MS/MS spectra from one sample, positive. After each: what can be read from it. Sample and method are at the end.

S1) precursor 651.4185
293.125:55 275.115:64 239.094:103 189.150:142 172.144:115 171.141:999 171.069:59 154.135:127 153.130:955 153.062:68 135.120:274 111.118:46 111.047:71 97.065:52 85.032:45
Best ion formula, uncertain: C36H59O10+. This scan alone may not settle the call. Some main peaks are unassigned, so the spectrum may be mixed. It comes off at 291 s.

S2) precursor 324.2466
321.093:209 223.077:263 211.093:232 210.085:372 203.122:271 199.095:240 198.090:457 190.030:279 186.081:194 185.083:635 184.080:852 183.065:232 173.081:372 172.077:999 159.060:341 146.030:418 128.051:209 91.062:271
Probably not a sample metabolite as such: calcium adduct ion, CaC17H36N2O+. This scan alone may not settle the call. (p = 0.66). It comes off at 300 s.

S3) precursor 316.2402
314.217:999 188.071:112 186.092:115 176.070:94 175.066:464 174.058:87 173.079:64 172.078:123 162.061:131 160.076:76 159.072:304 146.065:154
Probably not a sample metabolite as such: calcium adduct ion, CaC15H36N2O2+. (p = 0.79). It comes off at 303 s.

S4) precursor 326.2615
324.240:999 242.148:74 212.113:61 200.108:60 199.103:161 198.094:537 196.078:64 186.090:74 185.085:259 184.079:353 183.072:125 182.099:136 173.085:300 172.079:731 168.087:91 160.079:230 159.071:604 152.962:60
Probably not a sample metabolite as such: calcium adduct ion, CaC17H38N2O+. (p = 0.68). It comes off at 304 s.

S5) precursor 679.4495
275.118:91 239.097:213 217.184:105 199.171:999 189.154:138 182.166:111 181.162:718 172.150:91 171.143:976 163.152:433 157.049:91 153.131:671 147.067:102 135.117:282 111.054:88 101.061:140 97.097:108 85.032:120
Best ion formula, uncertain: C44H59N2O4+. This ion alone may not settle the call. Some main peaks are unassigned, so the spectrum may be mixed. It comes off at 322 s.

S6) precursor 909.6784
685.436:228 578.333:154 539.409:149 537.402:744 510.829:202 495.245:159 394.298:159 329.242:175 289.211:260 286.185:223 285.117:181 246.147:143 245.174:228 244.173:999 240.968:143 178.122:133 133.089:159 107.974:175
Best ion formula, uncertain: C52H93O12+. This ion alone may not settle the call. It comes off at 418 s.

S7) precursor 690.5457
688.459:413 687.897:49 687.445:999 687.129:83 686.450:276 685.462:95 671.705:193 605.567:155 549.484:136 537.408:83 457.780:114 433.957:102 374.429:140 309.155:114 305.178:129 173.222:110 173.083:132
Best ion formula, uncertain: C38H77NO7P+. This scan alone may not settle the call. It comes off at 424 s.

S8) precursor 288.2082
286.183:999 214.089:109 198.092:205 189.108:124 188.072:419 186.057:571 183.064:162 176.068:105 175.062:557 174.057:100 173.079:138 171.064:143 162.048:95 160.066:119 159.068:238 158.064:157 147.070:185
Probably not a sample metabolite as such: magnesium adduct ion, MgC14H29N2ONa+. (p = 0.58). It comes off at 462 s.

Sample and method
Organism or sample type: Pseudomonas aeruginosa
Mass spectrometer: microTOF LC
Strain: PA14
Extract: ethyl acetate/methanol
Genotype: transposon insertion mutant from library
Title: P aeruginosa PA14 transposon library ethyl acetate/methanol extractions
